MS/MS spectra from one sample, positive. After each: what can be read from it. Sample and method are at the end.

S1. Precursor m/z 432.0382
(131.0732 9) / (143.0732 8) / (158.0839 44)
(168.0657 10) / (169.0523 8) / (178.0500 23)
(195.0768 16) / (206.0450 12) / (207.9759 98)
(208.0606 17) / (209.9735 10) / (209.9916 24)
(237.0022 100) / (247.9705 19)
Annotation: Ranked ion formulas (unconfirmed): C11H18N3O11S2+ 0.22.

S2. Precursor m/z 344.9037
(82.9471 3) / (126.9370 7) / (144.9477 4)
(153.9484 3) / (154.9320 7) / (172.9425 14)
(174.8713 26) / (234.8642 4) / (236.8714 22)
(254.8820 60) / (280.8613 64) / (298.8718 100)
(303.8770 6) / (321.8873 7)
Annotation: Reads as inorganic or metal-containing ion. Confidence 0.80.

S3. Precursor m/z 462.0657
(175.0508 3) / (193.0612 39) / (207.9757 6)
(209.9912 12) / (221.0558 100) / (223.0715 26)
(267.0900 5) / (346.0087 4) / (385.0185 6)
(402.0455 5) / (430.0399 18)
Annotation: Best ion formula, uncertain: C20H21BrN3O5+. Confidence 0.58.
Peaks: 193.0612: C9H9N2O3+; 207.9757: C9H7BrN+; 209.9912: C9H9BrN+; 221.0558: C10H9N2O4+; 223.0715: C10H11N2O4+; 385.0185: C18H14BrN2O3+ loss of C2H7NO2; 402.0455: C18H17BrN3O3+ loss of C2H4O2; 430.0399: C19H17BrN3O4+ loss of CH4O

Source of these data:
Instrument: Q Exactive
Preparation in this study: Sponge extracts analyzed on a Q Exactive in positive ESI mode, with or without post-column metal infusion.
Material: sponge extract
Method: positive mode, Fe/Cu/Zn infusion
Project: 06102022 QE pos-mode
